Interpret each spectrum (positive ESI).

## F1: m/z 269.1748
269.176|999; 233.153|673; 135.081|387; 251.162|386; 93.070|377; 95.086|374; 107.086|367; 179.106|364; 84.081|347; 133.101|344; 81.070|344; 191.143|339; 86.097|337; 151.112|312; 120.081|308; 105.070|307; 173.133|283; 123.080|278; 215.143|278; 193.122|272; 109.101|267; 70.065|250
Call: Neutral losses: 2 H2O to 233.153, 3 H2O to 215.143. Fragments with one fitting formula: 120.081 C8H10N+, 109.101 C8H13+, 107.086 C8H11+, 105.070 C8H9+, 95.086 C7H11+, 93.070 C7H9+, 86.097 C5H12N+, 84.081 C5H10N+, 81.070 C6H9+, 70.065 C4H8N+. tR 114 s.

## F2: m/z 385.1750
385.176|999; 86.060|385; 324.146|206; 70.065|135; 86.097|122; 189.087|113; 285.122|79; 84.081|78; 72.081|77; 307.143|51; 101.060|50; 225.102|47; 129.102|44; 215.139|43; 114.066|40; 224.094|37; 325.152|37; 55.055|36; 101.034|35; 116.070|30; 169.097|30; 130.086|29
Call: Ion C21H25N2O5+, likely [M+H]+ of C21H24N2O5; structure open. A better scan would help confirm this. Estimated probability 0.71. tR 115 s.
Peak formulas, by exact mass: m/z 55.055 C4H7+; m/z 70.065 C4H8N+; m/z 72.081 C4H10N+; m/z 84.081 C5H10N+; m/z 86.060 C4H8NO+; m/z 86.097 C5H12N+; m/z 101.034 C3H5N2O2+; m/z 101.060 C5H9O2+; m/z 116.070 C5H10NO2+; m/z 129.102 C6H13N2O+; m/z 130.086 C6H12NO2+; m/z 169.097 C8H13N2O2+; m/z 189.087 C7H13N2O4+ (C14H12O lost); m/z 215.139 C10H19N2O3+ (C11H6O2 lost); m/z 225.102 C14H13N2O+ (C7H12O4 lost); m/z 285.122 C16H17N2O3+ (C5H8O2 lost); m/z 307.143 C19H19N2O2+ (C2H6O3 lost); m/z 324.146 C19H20N2O3+•; m/z 385.176 C21H25N2O5+ (precursor)

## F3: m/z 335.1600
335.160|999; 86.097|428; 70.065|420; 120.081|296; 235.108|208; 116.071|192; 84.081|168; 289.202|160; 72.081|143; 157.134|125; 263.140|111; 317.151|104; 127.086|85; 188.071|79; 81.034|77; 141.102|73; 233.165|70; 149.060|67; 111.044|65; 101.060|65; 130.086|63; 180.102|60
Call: Ion C17H23N2O5+, likely [M+H]+ of C17H22N2O5; structure open. Likely class: Carboxylic acids and derivatives. Estimated probability 0.76. tR 115 s.
Peak formulas, by exact mass: m/z 70.065 C4H8N+; m/z 72.081 C4H10N+; m/z 81.034 C5H5O+; m/z 84.081 C5H10N+; m/z 86.097 C5H12N+; m/z 101.060 C5H9O2+; m/z 111.044 C6H7O2+; m/z 116.071 C5H10NO2+; m/z 120.081 C8H10N+; m/z 127.086 C6H11N2O+; m/z 130.086 C6H12NO2+; m/z 141.102 C7H13N2O+ (C10H10O4 lost); m/z 149.060 C9H9O2+ (C8H14N2O3 lost); m/z 157.134 C8H17N2O+ (C9H6O4 lost); m/z 180.102 C10H14NO2+ (C7H9NO3 lost); m/z 188.071 C11H10NO2+ (C6H13NO3 lost); m/z 233.165 C14H21N2O+ (C3H2O4 lost); m/z 235.108 C12H15N2O3+ (C5H8O2 lost); m/z 263.140 C14H19N2O3+ (C3H4O2 lost); m/z 317.151 C17H21N2O4+ (H2O lost); m/z 335.160 C17H23N2O5+ (precursor)

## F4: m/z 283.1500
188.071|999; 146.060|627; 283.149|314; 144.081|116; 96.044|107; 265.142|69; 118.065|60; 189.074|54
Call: Tentative composition C13H24NaO5+. A better scan would help confirm this. Much of the strong signal is not assigned to this ion. tR 115 s.

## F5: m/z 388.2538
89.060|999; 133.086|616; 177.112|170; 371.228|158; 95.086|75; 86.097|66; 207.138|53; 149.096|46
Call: [M+NH4]+ of C16H34O9, probably Octaethylene glycol, OCCOCCOCCOCCOCCOCCOCCOCCO. Likely class: Organooxygen compounds. Estimated probability 0.73. tR 116 s.
Chance of each structure for C16H34O9 [M+NH4]+: Octaethylene glycol, OCCOCCOCCOCCOCCOCCOCCOCCO 0.73; none of these 0.27
Peak formulas, by exact mass: m/z 89.060 C4H9O2+ (piece *CCOCCO); m/z 95.086 C7H11+; m/z 149.096 C10H13O+; m/z 177.112 C8H17O4+ (piece *CCOCCOCCOCCO); m/z 207.138 C13H19O2+ (C3H19NO7 lost); m/z 371.228 C16H35O9+ (NH3 lost)

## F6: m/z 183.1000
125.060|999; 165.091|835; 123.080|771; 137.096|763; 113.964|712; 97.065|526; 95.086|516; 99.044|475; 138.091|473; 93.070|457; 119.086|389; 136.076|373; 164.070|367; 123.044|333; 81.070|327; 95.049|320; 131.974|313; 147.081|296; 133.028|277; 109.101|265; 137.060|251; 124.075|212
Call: Formula candidates: C10H15O3+, score 0.73. Top candidate: [M+H]+ of C10H14O3. If C10H15O3+: peaks explained: 165.091 C10H13O2+, 147.081 C10H11O+, 137.096 C9H13O+, 137.060 C8H9O2+, 125.060 C7H9O2+, 123.080 C8H11O+, 123.044 C7H7O2+, 119.086 C9H11+, 109.101 C8H13+, 99.044 C5H7O2+, 97.065 C6H9O+, 95.086 C7H11+, 95.049 C6H7O+, 93.070 C7H9+, 81.070 C6H9+. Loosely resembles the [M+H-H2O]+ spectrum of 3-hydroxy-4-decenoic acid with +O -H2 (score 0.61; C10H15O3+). tR 117 s.

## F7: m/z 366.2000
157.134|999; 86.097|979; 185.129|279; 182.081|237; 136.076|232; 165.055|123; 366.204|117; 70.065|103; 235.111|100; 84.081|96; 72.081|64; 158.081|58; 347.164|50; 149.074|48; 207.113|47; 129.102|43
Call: Tentatively Ala-Ile-Tyr, CCC(C)C(NC(=O)C(C)N)C(=O)NC(Cc1ccc(O)cc1)C(=O)O or a related isomer (C18H27N3O5, [M+H]+). Likely class: Polypeptides. Estimated probability 0.52. tR 118 s.
Chance of each structure for C18H27N3O5 [M+H]+: Ile-Ala-Tyr, CCC(C)C(N)C(=O)NC(C)C(=O)NC(Cc1ccc(O)cc1)C(=O)O 0.17; Ala-Ile-Tyr, CCC(C)C(NC(=O)C(C)N)C(=O)NC(Cc1ccc(O)cc1)C(=O)O 0.10; Leu-Ala-Tyr, CC(C)CC(N)C(=O)NC(C)C(=O)NC(Cc1ccc(O)cc1)C(=O)O 0.06; none of these 0.67
Peak formulas, by exact mass: m/z 70.065 C4H8N+; m/z 72.081 C4H10N+; m/z 84.081 C5H10N+; m/z 86.097 C5H12N+; m/z 129.102 C6H13N2O+; m/z 136.076 C8H10NO+; m/z 157.134 C8H17N2O+; m/z 158.081 C7H12NO3+; m/z 165.055 C9H9O3+; m/z 182.081 C9H12NO3+ (C9H16N2O2 lost); m/z 185.129 C9H17N2O2+ (C9H11NO3 lost); m/z 207.113 C11H15N2O2+ (C7H13NO3 lost); m/z 235.111 C17H15O+ (CH13N3O4 lost); m/z 366.204 C18H28N3O5+ (precursor)

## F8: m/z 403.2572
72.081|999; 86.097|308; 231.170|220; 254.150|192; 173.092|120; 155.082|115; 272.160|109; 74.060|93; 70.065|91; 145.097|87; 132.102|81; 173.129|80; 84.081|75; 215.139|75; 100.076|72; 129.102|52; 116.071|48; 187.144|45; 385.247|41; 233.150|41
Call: Tentative composition C18H35N4O6+. A better scan would help confirm this. Estimated probability 0.66. tR 118 s.
Peak formulas, by exact mass: m/z 70.065 C4H8N+; m/z 72.081 C4H10N+; m/z 74.060 C3H8NO+; m/z 84.081 C5H10N+; m/z 86.097 C5H12N+; m/z 100.076 C5H10NO+; m/z 116.071 C5H10NO2+; m/z 129.102 C6H13N2O+; m/z 132.102 C6H14NO2+; m/z 145.097 C6H13N2O2+; m/z 155.082 C7H11N2O2+; m/z 173.092 C7H13N2O3+; m/z 173.129 C8H17N2O2+; m/z 187.144 C9H19N2O2+; m/z 215.139 C10H19N2O3+ (C8H16N2O3 lost); m/z 231.170 C11H23N2O3+ (C7H12N2O3 lost); m/z 233.150 C10H21N2O4+ (C8H14N2O2 lost); m/z 254.150 C12H20N3O3+ (C6H15NO3 lost); m/z 272.160 C12H22N3O4+ (C6H13NO2 lost); m/z 385.247 C18H33N4O5+ (H2O lost)

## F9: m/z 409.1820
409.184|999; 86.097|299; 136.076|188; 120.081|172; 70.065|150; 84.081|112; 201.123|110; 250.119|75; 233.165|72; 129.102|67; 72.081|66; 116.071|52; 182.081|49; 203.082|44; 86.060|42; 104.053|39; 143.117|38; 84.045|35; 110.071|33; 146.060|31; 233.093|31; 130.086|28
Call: Fragments with one fitting formula: 120.081 C8H10N+, 116.071 C5H10NO2+, 86.097 C5H12N+, 86.060 C4H8NO+, 84.081 C5H10N+, 84.045 C4H6NO+, 72.081 C4H10N+, 70.065 C4H8N+. Formula candidates: C16H29N2O10+, score 0.25. tR 118 s.

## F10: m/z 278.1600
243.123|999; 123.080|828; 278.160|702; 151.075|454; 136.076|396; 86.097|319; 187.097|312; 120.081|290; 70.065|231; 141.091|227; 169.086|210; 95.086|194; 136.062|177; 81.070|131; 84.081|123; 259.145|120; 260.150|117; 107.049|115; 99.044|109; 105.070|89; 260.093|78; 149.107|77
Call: Ion formula C12H24NO6+; adduct and structure open. A better scan would help confirm this. Estimated probability 0.96. tR 119 s.
Peak formulas, by exact mass: m/z 81.070 C6H9+ (C6H15NO6 lost); m/z 95.086 C7H11+ (C5H13NO6 lost); m/z 99.044 C5H7O2+ (C7H17NO4 lost); m/z 105.070 C8H9+ (C4H15NO6 lost); m/z 107.049 C7H7O+ (C5H17NO5 lost); m/z 123.080 C8H11O+ (C4H13NO5 lost); m/z 141.091 C8H13O2+ (C4H11NO4 lost); m/z 151.075 C9H11O2+ (C3H13NO4 lost); m/z 169.086 C9H13O3+ (C3H11NO3 lost); m/z 187.097 C9H15O4+ (C3H9NO2 lost); m/z 243.123 C12H19O5+ (H2O + NH3 lost); m/z 260.150 C12H22NO5+ (H2O lost); m/z 278.160 C12H24NO6+ (precursor)

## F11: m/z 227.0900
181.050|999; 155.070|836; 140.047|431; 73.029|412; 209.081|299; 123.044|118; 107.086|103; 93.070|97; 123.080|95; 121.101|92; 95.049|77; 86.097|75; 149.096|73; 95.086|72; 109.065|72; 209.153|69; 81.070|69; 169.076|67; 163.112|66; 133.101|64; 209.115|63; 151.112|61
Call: Neutral losses: C2H6O to 181.050. Formula candidates: C11H15O5+, score 0.87. Top candidate: [M+H]+ of C11H14O5. If C11H15O5+: main product ions: 209.081 C11H13O4+, 181.050 C9H9O4+, 155.070 C8H11O3+, 149.096 C10H13O+, 123.080 C8H11O+, 123.044 C7H7O2+, 109.065 C7H9O+, 107.086 C8H11+, 95.086 C7H11+, 95.049 C6H7O+, 93.070 C7H9+, 81.070 C6H9+, 73.029 C3H5O2+. tR 119 s.

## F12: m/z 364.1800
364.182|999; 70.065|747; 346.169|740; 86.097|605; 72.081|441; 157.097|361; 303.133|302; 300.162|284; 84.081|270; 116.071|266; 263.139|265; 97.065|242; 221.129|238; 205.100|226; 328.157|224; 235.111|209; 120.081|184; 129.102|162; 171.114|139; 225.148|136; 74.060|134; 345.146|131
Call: Neutral losses: H2O to 346.169. Fragments with one fitting formula: 120.081 C8H10N+, 116.071 C5H10NO2+, 86.097 C5H12N+, 84.081 C5H10N+, 74.060 C3H8NO+, 72.081 C4H10N+, 70.065 C4H8N+. tR 119 s.

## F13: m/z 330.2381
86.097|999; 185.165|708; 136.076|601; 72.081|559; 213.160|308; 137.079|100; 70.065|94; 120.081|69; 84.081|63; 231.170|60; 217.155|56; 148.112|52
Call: Ion C16H32N3O4+, likely [M+H]+ of C16H31N3O4; structure open. Estimated probability 0.98. tR 120 s.
Chance of each structure for C16H31N3O4 [M+H]+: Leu-Val-Val, CC(C)CC(N)C(=O)NC(C(=O)NC(C(=O)O)C(C)C)C(C)C 0.11; Ile-Val-Val, CCC(C)C(N)C(=O)NC(C(=O)NC(C(=O)O)C(C)C)C(C)C 0.05; Val-Ile-Val, CCC(C)C(NC(=O)C(N)C(C)C)C(=O)NC(C(=O)O)C(C)C 0.05; Val-Leu-Val, CC(C)CC(NC(=O)C(N)C(C)C)C(=O)NC(C(=O)O)C(C)C 0.03; none of these 0.76
Peak formulas, by exact mass: m/z 70.065 C4H8N+; m/z 72.081 C4H10N+; m/z 84.081 C5H10N+; m/z 86.097 C5H12N+; m/z 120.081 C8H10N+; m/z 136.076 C8H10NO+ (C8H22N2O3 lost); m/z 148.112 C10H14N+ (C6H18N2O4 lost); m/z 185.165 C10H21N2O+ (C6H11NO3 lost); m/z 213.160 C11H21N2O2+ (C5H11NO2 lost); m/z 217.155 C10H21N2O3+ (C6H11NO lost); m/z 231.170 C11H23N2O3+ (C5H9NO lost)

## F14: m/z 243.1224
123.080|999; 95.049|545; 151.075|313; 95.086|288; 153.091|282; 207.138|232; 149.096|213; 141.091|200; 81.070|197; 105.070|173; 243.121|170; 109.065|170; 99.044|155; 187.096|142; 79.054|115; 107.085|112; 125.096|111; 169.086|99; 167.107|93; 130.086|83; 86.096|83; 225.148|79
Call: Ion C12H19O5+, likely [M+H]+ of C12H18O5; structure open. Estimated probability 0.86. tR 120 s.
Peak formulas, by exact mass: m/z 79.054 C6H7+ (C6H12O5 lost); m/z 81.070 C6H9+ (C6H10O5 lost); m/z 95.049 C6H7O+ (C6H12O4 lost); m/z 95.086 C7H11+ (C5H8O5 lost); m/z 99.044 C5H7O2+ (C7H12O3 lost); m/z 105.070 C8H9+ (C4H10O5 lost); m/z 107.085 C8H11+ (C4H8O5 lost); m/z 109.065 C7H9O+ (C5H10O4 lost); m/z 123.080 C8H11O+ (C4H8O4 lost); m/z 125.096 C8H13O+ (C4H6O4 lost); m/z 141.091 C8H13O2+ (C4H6O3 lost); m/z 149.096 C10H13O+ (C2H6O4 lost); m/z 151.075 C9H11O2+ (C3H8O3 lost); m/z 153.091 C9H13O2+ (C3H6O3 lost); m/z 167.107 C10H15O2+ (C2H4O3 lost); m/z 169.086 C9H13O3+ (C3H6O2 lost); m/z 187.096 C9H15O4+ (C3H4O lost); m/z 243.121 C12H19O5+ (precursor)

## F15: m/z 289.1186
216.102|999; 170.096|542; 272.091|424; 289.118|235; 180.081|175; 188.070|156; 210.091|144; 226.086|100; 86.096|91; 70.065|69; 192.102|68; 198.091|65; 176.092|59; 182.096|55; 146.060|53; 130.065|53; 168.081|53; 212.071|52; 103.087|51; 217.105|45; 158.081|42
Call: Tentatively O=C(O)CCC1NC(C(=O)O)Cc2c1[nH]c1ccccc21 (C15H16N2O4, [M+H]+). Likely class: Harmala alkaloids. Estimated probability 0.57. tR 121 s.
Chance of each structure for C15H16N2O4 [M+H]+: O=C(O)CCC1NC(C(=O)O)Cc2c1[nH]c1ccccc21 0.57; O=C(O)CCC1(C(=O)O)NCCc2c1[nH]c1ccccc21 0.04; none of these 0.39
Peak formulas, by exact mass: m/z 70.065 C4H8N+; m/z 86.096 C5H12N+; m/z 103.087 C4H11N2O+ (C11H6O3 lost); m/z 130.065 C9H8N+ (C6H9NO4 lost); m/z 146.060 C9H8NO+ (C6H9NO3 lost); m/z 158.081 C7H12NO3+ (C8H5NO lost); m/z 168.081 C12H10N+ (C3H7NO4 lost); m/z 170.096 C12H12N+ (C3H5NO4 lost); m/z 180.081 C13H10N+ (C2H7NO4 lost); m/z 182.096 C13H12N+ (C2H5NO4 lost); m/z 188.070 C11H10NO2+ (C4H7NO2 lost); m/z 192.102 C11H14NO2+ (C4H3NO2 lost); m/z 198.091 C13H12NO+ (C2H5NO3 lost); m/z 210.091 C14H12NO+ (CH5NO3 lost); m/z 212.071 C13H10NO2+ (C2H7NO2 lost); m/z 216.102 C13H14NO2+ (C2H3NO2 lost); m/z 226.086 C14H12NO2+ (CH5NO2 lost); m/z 272.091 C15H14NO4+ (NH3 lost); m/z 289.118 C15H17N2O4+ (precursor)

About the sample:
Organism or sample type: Homo sapiens
MS platform: Q Exactive
Study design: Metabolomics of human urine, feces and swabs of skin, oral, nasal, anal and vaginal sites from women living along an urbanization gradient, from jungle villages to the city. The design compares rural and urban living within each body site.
Run details: clinical group: healthy; extract: ethanol-water (9:1); material: feces; method: C18 positive ESI, Q Exactive
Dataset: Amerindians UrbanizationGradient
Tags: feces, urine, skin, urban
